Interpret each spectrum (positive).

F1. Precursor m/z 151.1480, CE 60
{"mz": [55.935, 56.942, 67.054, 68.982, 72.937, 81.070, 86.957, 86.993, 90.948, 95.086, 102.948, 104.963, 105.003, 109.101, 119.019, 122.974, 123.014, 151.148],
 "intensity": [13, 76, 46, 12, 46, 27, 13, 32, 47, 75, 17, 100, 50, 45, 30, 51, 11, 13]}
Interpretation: Tentative composition C11H19+. Much of the strong signal is not assigned to this ion. The spectrum may be mixed. RT = 463 s

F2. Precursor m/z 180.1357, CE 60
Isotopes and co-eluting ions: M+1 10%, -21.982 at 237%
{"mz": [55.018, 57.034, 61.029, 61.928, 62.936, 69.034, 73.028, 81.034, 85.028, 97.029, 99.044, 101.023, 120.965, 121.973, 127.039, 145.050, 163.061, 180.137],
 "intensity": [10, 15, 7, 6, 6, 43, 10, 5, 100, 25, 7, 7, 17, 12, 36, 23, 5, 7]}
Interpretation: Low-mass fragments fit 61.029 C2H5O2+, 57.034 C3H5O+. RT = 463 s

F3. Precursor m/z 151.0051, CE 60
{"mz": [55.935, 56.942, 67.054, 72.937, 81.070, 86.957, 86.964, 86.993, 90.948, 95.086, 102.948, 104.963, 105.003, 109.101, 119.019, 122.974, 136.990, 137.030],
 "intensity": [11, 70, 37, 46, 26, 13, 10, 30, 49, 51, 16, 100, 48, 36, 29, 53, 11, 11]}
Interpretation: Likely inorganic or metal-containing ion. The spectrum may be mixed. RT = 464 s

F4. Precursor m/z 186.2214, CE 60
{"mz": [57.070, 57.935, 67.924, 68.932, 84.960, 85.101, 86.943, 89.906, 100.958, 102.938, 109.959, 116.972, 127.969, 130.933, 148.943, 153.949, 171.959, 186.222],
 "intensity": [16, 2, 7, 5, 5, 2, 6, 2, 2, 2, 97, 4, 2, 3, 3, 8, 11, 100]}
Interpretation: Tentative composition C12H28N+. The spectrum may be mixed. RT = 464 s

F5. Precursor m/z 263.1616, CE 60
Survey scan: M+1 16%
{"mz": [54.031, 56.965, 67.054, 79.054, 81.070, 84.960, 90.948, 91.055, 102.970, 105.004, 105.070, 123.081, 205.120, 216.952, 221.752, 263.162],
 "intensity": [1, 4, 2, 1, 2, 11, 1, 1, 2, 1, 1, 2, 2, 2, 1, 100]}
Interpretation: Tentative composition C14H24NaO3+. This ion alone may not settle the call. RT = 465 s

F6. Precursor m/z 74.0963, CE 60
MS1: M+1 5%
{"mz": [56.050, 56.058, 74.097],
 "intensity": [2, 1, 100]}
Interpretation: The ion is C4H12N+. A better scan would help confirm this. RT = 467 s

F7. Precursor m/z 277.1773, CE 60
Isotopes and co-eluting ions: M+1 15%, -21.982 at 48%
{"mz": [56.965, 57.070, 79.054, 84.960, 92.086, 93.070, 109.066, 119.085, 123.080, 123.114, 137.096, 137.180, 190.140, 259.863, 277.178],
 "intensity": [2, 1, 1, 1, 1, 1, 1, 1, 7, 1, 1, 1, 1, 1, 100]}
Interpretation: Likely formula C15H26O3 ([M+Na]+, ion C15H26NaO3+). This ion alone may not settle the call. RT = 467 s.
Assigned peaks: 277.178: precursor; 137.096: C9H13O+; 123.080: C8H11O+; 119.085: C9H11+; 109.066: C7H9O+; 93.070: C7H9+; 79.054: C6H7+; 57.070: C4H9+

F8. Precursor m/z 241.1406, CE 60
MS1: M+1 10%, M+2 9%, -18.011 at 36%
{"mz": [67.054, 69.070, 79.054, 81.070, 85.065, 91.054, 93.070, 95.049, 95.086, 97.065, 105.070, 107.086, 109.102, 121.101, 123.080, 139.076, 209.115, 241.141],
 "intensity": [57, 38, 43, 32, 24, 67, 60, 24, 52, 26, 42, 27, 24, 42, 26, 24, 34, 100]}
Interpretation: Precursor loses CH4O to 209.115. Low-mass fragments fit 85.065 C5H9O+, 69.070 C5H9+. RT = 468 s

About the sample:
Sample origin: Cormus domestica
Acquired on: Thermo Q Exactive Orbitrap
Extract: ethanol:water 4:1
Material: fruit
Method: positive mode, data-dependent top5 MS2
Time: T1 (harvest ripening stage 1)
Sample: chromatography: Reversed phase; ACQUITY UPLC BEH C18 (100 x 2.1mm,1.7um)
Project: Metabolomics analysis of Cormus domestica (L.) fruits and the valorisation of an ethnobotanical heritage of culinary and medicinal uses in Italy
